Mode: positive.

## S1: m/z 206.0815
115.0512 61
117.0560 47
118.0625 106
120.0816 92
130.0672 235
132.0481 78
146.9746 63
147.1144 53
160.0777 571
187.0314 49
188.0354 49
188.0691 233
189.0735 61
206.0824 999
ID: Likely Indolelactic acid, O=C(O)C(O)Cc1c[nH]c2ccccc12 (C11H11NO3, [M+H]+). Retention 2.7 min.

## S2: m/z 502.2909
133.0898 63
137.0601 139 C8H9O2+
138.0616 44
179.0676 40 C5H11N2O5+
235.1433 114 C13H19N2O2+
236.1289 482 C13H18NO3+
237.1323 60
250.1419 50
306.2142 41
307.2170 53 C21H27N2+ loss of C6H13NO6
324.2336 83 C22H30NO+ loss of C5H10N2O5
485.2625 76 C27H37N2O6+ loss of NH3
500.2747 59
502.2896 999 precursor
ID: Ion formula probably C27H40N3O6+. Confidence 0.55. Retention 2.8 min.

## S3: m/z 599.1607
86.0957 24
167.0691 134 C9H11O3+
181.0216 22
181.0503 999 C9H9O4+
182.0255 22
182.0536 28
183.0633 22
207.0636 39
209.0814 223 C11H13O4+
286.0775 23
401.1038 23
430.0349 24
506.2835 27
581.1485 48 C26H29O15+ loss of H2O
ID: Ion formula probably C26H31O16+. Confidence 0.53. Retention 2.8 min.

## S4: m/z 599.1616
153.0580 22
167.0696 130 C9H11O3+
168.0713 29
181.0494 999 C9H9O4+
182.0536 123
209.0812 215 C11H13O4+
210.0911 23
355.1076 26
389.1261 23
401.1073 24
581.1506 47 C26H29O15+ loss of H2O
582.1498 43
ID: Ion formula probably C26H31O16+. Confidence 0.53. Retention 2.8 min.

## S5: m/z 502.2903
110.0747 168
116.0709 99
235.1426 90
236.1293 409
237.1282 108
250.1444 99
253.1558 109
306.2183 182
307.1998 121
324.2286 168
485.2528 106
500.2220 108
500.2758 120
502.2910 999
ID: Small ions: 116.0709 C5H10NO2+. Retention 2.8 min.

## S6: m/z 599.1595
153.0558 27
167.0694 126 C9H11O3+
181.0187 21
181.0501 999 C9H9O4+
182.0527 82
209.0820 208 C11H13O4+
210.0863 26
581.1480 45 C26H29O15+ loss of H2O
ID: Ion formula probably C26H31O16+. Confidence 0.53. Retention 2.8 min.

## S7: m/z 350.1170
81.0351 105 C5H5O+
112.9933 90
118.0749 130
121.1029 93
134.0601 93 C8H8NO+
160.0436 999 C6H10NO2S+ loss of C10H10N2O2
264.1720 96
303.2229 158
308.8222 102
310.0973 96
313.1169 112
331.0962 99
343.1813 109
348.1349 146
ID: Tentatively Ampicillin, CC1(C)SC2C(NC(=O)C(N)c3ccccc3)C(=O)N2C1C(=O)O or a related isomer (C16H19N3O4S, [M+H]+). This scan alone may not settle the call. Confidence 0.56. Retention 2.8 min.
Ranked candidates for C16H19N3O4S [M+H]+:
  Ampicillin, CC1(C)SC2C(NC(=O)C(N)c3ccccc3)C(=O)N2C1C(=O)O, p=0.56
  other, p=0.44

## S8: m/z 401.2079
86.0966 120 C5H12N+
107.0514 52
123.0462 119
219.1395 49 C14H19O2+ loss of C8H10N2O3
220.1323 150 C13H18NO2+ loss of C9H11NO3
221.1423 55
236.1247 214
237.1321 69
237.1600 230 C13H21N2O2+ loss of C9H8O3
253.1553 211 C13H21N2O3+ loss of C9H8O2
284.1677 54
399.1730 77
399.2549 59
401.2066 999 precursor
ID: Ion C22H29N2O5+, likely [M+H]+ of C22H28N2O5; structure open. Likely class: Phenols. This scan alone may not settle the call. Confidence 0.91. Retention 2.9 min.
Ranked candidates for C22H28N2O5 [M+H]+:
  O=C(CCc1ccc(O)cc1)NCCCCNC(=O)CCc1ccc(O)c(O)c1 (in silico), p=0.20
  other, p=0.80

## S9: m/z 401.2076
123.0440 127 C7H7O2+
181.0561 106
220.1305 329
221.1310 94
235.1455 74
236.1292 403 C13H18NO3+ loss of C9H11NO2
237.1259 108 C17H17O+ loss of C5H12N2O4
237.1600 240 C13H21N2O2+ loss of C9H8O3
238.1599 106 C17H20N+ loss of C5H9NO5
253.1552 357 C13H21N2O3+ loss of C9H8O2
307.1107 65
399.1512 69
399.1866 83
401.2092 999 precursor
ID: Ion C22H29N2O5+, likely [M+H]+ of C22H28N2O5; structure open. Likely class: Phenols. This scan alone may not settle the call. Confidence 0.88. Retention 2.9 min.
Ranked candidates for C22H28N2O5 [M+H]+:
  O=C(CCc1ccc(O)cc1)NCCCCNC(=O)CCc1ccc(O)c(O)c1 (in silico), p=0.18
  other, p=0.82

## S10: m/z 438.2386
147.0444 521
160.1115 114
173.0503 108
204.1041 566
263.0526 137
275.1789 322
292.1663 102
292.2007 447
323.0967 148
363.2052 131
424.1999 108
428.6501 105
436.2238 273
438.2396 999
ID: Ion formula probably C25H32N3O4+. Retention 2.9 min.

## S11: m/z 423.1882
120.0795 74
129.1023 58 C6H13N2O+
130.0648 112 C9H8N+
141.0997 52 C5H14N2NaO+
158.0987 50
201.1225 218
246.1681 52 C12H24NO4+ loss of C10H4NNaO
286.0164 55
290.1071 59
306.1926 50
399.3990 55
421.1821 89
421.2224 70
423.1892 999 precursor
ID: Ion formula probably C22H28N2NaO5+. This ion alone may not settle the call. Confidence 0.68. Retention 2.9 min.

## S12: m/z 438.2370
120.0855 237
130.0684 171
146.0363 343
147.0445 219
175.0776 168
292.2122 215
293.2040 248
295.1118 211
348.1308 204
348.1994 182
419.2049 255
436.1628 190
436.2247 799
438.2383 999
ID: Ion formula probably C25H32N3O4+. This scan alone may not settle the call. Retention 2.9 min.

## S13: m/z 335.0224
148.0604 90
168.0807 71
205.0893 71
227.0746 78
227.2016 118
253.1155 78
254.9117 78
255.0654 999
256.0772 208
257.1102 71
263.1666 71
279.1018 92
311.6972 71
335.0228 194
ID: Neutral losses: SO3 to 255.0654. Retention 3.0 min.

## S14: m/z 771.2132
175.0398 266 C10H7O3+
207.0658 966 C11H11O4+
208.0689 62
249.0744 63 C13H13O5+
295.0566 108
651.1611 79 C29H31O17+ loss of C8H8O
681.1865 91 C34H33O15+ loss of C3H6O3
682.1783 71
705.1924 74
735.1998 94
736.2026 67
753.2028 373 C37H37O17+ loss of H2O
754.1998 90
771.2148 999 precursor
ID: Ion formula probably C37H39O18+. Confidence 0.61. Retention 3.0 min.

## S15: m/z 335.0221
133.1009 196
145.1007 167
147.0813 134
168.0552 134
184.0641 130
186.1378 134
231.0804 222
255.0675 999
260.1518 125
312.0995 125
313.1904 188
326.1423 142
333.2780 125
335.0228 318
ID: Neutral losses: SO3 to 255.0675. Retention 3.1 min.

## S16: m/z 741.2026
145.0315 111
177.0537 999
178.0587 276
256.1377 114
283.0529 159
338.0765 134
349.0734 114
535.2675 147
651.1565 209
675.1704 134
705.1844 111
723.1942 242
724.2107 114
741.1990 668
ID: Neutral losses: H2O to 723.1942, 2 H2O to 705.1844. Retention 3.1 min.

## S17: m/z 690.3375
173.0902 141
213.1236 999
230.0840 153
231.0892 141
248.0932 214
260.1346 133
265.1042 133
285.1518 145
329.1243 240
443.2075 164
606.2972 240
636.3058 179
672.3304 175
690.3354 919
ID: Ranked ion formulas (unconfirmed): C38H48N3O9+, score 0.30. Neutral losses: H2O to 672.3304, 3 H2O to 636.3058. Retention 3.1 min.

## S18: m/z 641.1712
87.0677 57
167.0704 164 C9H11O3+
177.0518 50
181.0499 999 C9H9O4+
182.0524 92
184.9436 60
207.0652 70 C11H11O4+
209.0815 549 C11H13O4+
210.0878 75
331.0800 81 C17H15O7+
332.0888 60
623.1763 115
639.1992 75
639.2878 51
ID: Ion formula probably C28H33O17+. Confidence 0.66. Retention 3.3 min.

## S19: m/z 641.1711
153.0580 42
167.0715 222 C9H11O3+
168.0786 49
181.0500 999 C9H9O4+
182.0537 132
207.0656 51 C11H11O4+
209.0817 317 C11H13O4+
210.0906 44
276.1329 32
331.0749 32
443.1101 71 C26H19O7+ loss of C2H14O10
493.1046 32
600.9371 35
623.1713 43
ID: Ion formula probably C28H33O17+. Confidence 0.67. Retention 3.3 min.

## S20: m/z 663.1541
181.0512 214 C9H9O4+
190.0194 74
204.0724 72
236.1118 72
277.1167 70 C17H18NaO2+
294.1342 94
317.0947 80
358.1218 84
377.0874 80
474.1638 90
623.7292 78
661.1782 86
661.6307 72
663.1505 999 precursor
ID: Ion formula probably C28H32NaO17+. This scan alone may not settle the call. Confidence 0.73. Retention 3.3 min.

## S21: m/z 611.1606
151.0409 67
163.1519 40
179.0696 186 C10H11O3+
181.0504 999 C9H9O4+
182.0529 102
183.0542 79
187.1218 39
199.0634 53
209.0862 66
291.6895 35
367.1015 44 C17H19O9+
396.6538 39
430.3517 37
595.3945 38
ID: Ion formula probably C27H31O16+. Confidence 0.83. Retention 3.4 min.

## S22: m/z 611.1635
151.0379 118 C8H7O3+
179.0734 122
181.0504 999 C9H9O4+
181.0872 127 C10H13O3+
182.0545 159
209.0808 171 C11H13O4+
247.0624 81 C13H11O5+
253.1924 83 C19H25+
370.1245 74
490.2522 85
518.2811 76
549.3077 76
583.0926 83
608.7783 78
ID: Ion formula probably C27H31O16+. Confidence 0.57. Retention 3.4 min.

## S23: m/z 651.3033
212.1282 206 C11H18NO3+
264.1229 269 C14H18NO4+
313.1234 209
337.1207 455
338.1267 359
339.1346 246
478.1937 478
479.1970 216
510.2311 295
619.2770 664 C33H39N4O8+ loss of CH4O
620.2779 302
632.2594 242
633.3514 269
651.3026 999 precursor
ID: Ion C34H43N4O9+, likely [M+H]+ of C34H42N4O9; structure open. This scan alone may not settle the call. Confidence 0.76. Retention 3.5 min.
Ranked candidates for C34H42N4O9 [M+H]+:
  COC(=O)C1C(=O)c2c([nH]c(CC3NC(=O)C(C)=C3CCO)c2C)C1c1[nH]c(CC2NC(=O)C(CCO)=C2C)c(C)c1CCC(=O)O (in silico), p=0.12
  other, p=0.88

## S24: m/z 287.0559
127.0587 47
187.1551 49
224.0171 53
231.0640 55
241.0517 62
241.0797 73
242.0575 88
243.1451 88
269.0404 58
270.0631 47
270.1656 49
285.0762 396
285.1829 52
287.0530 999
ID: Ion formula probably C15H11O6+. Retention 3.8 min.

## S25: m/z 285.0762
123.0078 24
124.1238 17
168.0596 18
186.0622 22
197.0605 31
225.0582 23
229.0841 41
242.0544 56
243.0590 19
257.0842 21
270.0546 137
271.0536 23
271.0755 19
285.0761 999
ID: Ion C16H13O5+, likely [M+H]+ of C16H12O5; structure open. Retention 3.8 min.

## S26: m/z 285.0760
83.0835 17
139.0383 26 C7H7O3+ loss of C9H6O2
159.0839 17
168.0547 15
185.0593 14 C12H9O2+ loss of C4H4O3
241.0564 21
241.0743 16
242.0583 68
244.0639 15
244.1695 19
255.1587 15
267.0783 14
270.0537 128
285.0754 999 precursor
ID: Ion C16H13O5+, likely [M+H]+ of C16H12O5; structure open. Confidence 0.88. Retention 3.8 min.

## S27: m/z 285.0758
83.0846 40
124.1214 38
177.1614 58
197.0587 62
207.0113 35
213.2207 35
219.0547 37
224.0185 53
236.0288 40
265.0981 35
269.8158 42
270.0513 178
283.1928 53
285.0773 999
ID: Ion formula probably C16H13O5+. Retention 3.8 min.

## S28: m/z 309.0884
187.1494 37
192.0877 34
204.0704 39
205.0758 52 C14H9N2+ loss of C3H4O4
206.0794 112
235.0881 66 C15H11N2O+ loss of C2H2O3
263.0824 606 C16H11N2O2+ loss of CH2O2
264.0840 139
269.1487 35
281.0927 66 C16H13N2O3+ loss of CO
282.0990 69
291.1902 74
307.0515 42
309.0869 999 precursor
ID: Ion C17H13N2O4+, likely [M+H]+ of C17H12N2O4; structure open. This scan alone may not settle the call. Confidence 0.80. Retention 3.8 min.
Ranked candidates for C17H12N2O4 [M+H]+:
  Flazin, O=C(O)c1cc2c([nH]c3ccccc32)c(-c2ccc(CO)o2)n1, p=0.34
  other, p=0.66

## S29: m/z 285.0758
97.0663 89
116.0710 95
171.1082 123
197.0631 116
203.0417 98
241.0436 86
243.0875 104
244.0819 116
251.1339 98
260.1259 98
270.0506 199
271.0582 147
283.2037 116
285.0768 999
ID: Ion formula probably C16H13O5+. Retention 3.9 min.

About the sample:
Species: Mus musculus
MS platform: maXis
Study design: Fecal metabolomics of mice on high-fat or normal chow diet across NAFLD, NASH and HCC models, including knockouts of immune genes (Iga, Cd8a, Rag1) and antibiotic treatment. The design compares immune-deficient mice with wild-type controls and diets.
Sample: strain: C57Bl/6; antibiotics: none; treatment: normal chow diet; time: 6 months; method: reverse phase C18, ESI positive, maXis Impact HD; health: NASH, HCC; material: feces; extract: ethanol-water (9:1)
Data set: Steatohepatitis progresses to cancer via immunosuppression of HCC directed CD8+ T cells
